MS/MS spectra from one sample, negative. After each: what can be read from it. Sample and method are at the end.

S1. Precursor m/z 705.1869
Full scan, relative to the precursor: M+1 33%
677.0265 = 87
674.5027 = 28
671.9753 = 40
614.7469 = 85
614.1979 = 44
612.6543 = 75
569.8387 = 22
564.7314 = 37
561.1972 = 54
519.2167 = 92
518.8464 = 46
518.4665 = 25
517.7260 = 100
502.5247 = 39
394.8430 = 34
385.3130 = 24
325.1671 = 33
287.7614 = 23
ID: Tentative composition C29H37O20-. This ion alone may not settle the call. Much of the strong signal is not assigned to this ion. Retention 2707 s. Energy setting: 35.

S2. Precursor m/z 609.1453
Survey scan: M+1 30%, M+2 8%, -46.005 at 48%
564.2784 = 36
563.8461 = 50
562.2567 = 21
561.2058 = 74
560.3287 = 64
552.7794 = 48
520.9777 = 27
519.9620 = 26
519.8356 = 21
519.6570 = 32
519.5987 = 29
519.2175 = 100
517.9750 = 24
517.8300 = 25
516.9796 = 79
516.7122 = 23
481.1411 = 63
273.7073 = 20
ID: Tentative composition C27H29O16-. Much of the strong signal is not assigned to this ion. Retention 2721 s. Energy setting: 35.

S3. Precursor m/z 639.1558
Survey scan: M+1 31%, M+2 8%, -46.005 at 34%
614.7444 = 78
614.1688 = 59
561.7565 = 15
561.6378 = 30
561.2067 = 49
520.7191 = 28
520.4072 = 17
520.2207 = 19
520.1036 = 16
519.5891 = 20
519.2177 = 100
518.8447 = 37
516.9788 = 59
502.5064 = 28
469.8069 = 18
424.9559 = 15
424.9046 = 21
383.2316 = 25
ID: Tentative composition C28H31O17-. Much of the strong signal is not assigned to this ion. Retention 2774 s. Energy setting: 35.

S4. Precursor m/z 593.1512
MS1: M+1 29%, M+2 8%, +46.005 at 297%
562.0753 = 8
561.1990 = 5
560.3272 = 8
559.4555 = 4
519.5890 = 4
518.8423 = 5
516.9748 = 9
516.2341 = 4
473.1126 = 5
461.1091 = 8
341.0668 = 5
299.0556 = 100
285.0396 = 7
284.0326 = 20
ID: Likely formula C27H30O15 ([M-H]-, ion C27H29O15-). Class: Flavonoids. Retention 2782 s. Energy setting: 35.
Candidates for C27H30O15 [M-H]-, with the chance of each: 3'-Methoxyapiin, COc1cc(-c2cc(=O)c3c(O)cc(OC4OC(CO)C(O)C(O)C4OC4OCC(O)(CO)C4O)cc3o2)ccc1O (0.09) | COc1cc(-c2cc(=O)c3c(O)cc(OC4OC(CO)C(O)C(O)C4OC4OC(CO)C(O)C4O)cc3o2)ccc1O (0.03) | other (0.88)
Fragment ions: 284.0326 C15H8O6-• | 285.0396 C15H9O6- | 299.0556 C16H11O6- | 341.0668 C18H13O7- | 461.1091 C22H21O11-

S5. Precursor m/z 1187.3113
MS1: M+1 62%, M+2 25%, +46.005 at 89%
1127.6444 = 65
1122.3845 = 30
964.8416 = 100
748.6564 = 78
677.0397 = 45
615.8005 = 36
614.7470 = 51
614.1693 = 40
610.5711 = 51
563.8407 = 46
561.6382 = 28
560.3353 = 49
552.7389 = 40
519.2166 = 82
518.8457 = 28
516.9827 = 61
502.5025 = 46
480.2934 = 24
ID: Tentative composition C54H59O30-. Much of the strong signal is not assigned to this ion. Retention 2816 s. Energy setting: 35.

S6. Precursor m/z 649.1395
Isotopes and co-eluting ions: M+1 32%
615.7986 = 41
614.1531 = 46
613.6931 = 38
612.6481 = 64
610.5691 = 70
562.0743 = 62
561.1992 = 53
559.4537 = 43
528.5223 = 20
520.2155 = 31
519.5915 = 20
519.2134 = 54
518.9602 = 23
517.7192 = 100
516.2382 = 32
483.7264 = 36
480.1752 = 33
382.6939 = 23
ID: Tentative composition C29H29O17-. A better scan would help confirm this. Much of the strong signal is not assigned to this ion. Retention 2820 s. Energy setting: 35.

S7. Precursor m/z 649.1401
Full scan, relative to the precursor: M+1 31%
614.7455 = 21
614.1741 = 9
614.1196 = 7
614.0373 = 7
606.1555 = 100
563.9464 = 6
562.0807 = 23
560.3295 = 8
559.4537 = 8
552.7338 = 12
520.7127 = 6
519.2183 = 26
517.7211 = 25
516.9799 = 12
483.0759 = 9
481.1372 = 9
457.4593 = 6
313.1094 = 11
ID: Tentative composition C29H29O17-. Much of the strong signal is not assigned to this ion. Retention 2831 s. Energy setting: 35.

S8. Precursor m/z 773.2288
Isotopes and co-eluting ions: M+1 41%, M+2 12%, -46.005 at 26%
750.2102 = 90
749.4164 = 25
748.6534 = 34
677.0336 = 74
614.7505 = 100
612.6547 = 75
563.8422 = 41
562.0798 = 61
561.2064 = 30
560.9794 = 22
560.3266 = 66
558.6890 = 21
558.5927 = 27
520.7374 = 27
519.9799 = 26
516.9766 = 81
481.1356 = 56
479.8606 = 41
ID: Tentative composition C37H41O18-. Much of the strong signal is not assigned to this ion. Retention 2849 s. Energy setting: 35.

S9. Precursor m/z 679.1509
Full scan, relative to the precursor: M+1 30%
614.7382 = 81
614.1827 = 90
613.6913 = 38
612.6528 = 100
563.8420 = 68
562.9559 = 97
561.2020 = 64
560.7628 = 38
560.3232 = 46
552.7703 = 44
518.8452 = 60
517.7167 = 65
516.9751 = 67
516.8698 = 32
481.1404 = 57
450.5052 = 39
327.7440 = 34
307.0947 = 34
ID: Tentative composition C30H31O18-. A better scan would help confirm this. Much of the strong signal is not assigned to this ion. Retention 2903 s. Energy setting: 35.

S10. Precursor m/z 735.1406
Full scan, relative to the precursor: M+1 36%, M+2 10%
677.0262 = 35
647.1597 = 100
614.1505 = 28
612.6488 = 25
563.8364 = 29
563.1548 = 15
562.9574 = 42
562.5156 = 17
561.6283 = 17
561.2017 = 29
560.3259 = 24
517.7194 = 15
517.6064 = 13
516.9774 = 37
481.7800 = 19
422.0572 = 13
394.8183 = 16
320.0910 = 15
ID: Tentative composition C32H31O20-. Much of the strong signal is not assigned to this ion. Retention 2952 s. Energy setting: 35.

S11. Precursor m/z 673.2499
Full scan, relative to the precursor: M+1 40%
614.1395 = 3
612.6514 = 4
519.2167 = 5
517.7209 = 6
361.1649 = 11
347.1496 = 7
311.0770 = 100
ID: Likely formula C34H42O14 ([M-H]-, ion C34H41O14-). Class: Lignan glycosides. Retention 2987 s. Energy setting: 35.
Candidates for C34H42O14 [M-H]-, with the chance of each: COc1cc(CC(CO)C(CO)Cc2ccc(OC3OC(COC(=O)c4ccc(O)c(OC)c4)C(O)C(O)C3O)c(OC)c2)ccc1O (0.26) | other (0.74)
Fragment ions: 311.0770 C14H15O8- | 347.1496 C19H23O6- | 361.1649 C20H25O6-

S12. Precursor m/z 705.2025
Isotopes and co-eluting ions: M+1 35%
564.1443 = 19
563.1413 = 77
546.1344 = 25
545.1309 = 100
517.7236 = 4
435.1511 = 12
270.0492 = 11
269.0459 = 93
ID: Likely formula C33H38O17 ([M-H]-, ion C33H37O17-). Retention 3030 s. Energy setting: 35.
Fragment ions: 269.0459 C15H9O5- | 435.1511 C18H27O12- | 545.1309 C26H25O13- | 563.1413 C26H27O14-

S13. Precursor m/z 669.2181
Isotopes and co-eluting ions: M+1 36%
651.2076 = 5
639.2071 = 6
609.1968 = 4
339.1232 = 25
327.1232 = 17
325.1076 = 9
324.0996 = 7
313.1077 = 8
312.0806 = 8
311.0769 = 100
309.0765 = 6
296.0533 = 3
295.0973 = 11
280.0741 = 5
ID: Likely formula C34H38O14 ([M-H]-, ion C34H37O14-). Retention 3048 s. Energy setting: 35.
Fragment ions: 295.0973 C18H15O4- | 309.0765 C18H13O5- | 311.0769 C14H15O8- | 313.1077 C18H17O5- | 325.1076 C19H17O5- | 327.1232 C19H19O5- | 339.1232 C20H19O5- | 609.1968 C32H33O12- (C2H4O2 lost) | 639.2071 C33H35O13- (CH2O lost) | 651.2076 C34H35O13- (H2O lost)

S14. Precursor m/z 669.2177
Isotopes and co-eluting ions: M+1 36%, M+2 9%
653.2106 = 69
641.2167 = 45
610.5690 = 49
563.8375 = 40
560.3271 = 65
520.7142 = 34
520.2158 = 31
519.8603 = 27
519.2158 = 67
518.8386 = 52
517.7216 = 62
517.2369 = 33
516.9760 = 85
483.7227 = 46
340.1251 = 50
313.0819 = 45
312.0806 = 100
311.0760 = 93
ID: The ion is C34H37O14-. A better scan would help confirm this. Much of the strong signal is not assigned to this ion. Retention 3069 s. Energy setting: 35.

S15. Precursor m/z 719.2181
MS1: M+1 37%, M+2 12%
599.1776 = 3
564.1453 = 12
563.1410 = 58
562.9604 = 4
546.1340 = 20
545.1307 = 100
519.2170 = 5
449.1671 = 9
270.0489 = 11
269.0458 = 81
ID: Likely formula C34H40O17 ([M-H]-, ion C34H39O17-). Retention 3132 s. Energy setting: 35.
Fragment ions: 269.0458 C15H9O5- | 449.1671 C19H29O12- | 545.1307 C26H25O13- | 563.1410 C26H27O14-

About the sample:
Listed for the study as a whole: Petroselinum crispum, blank sample
Instrument: LTQ-FT (Thermo Fisher Scientific)
Sample: tissue: root; treatment: cultivation shelf grown; organism: Petroselinum crispum; cultivar: Paramount
Dataset: LC-MS analysis of parsley
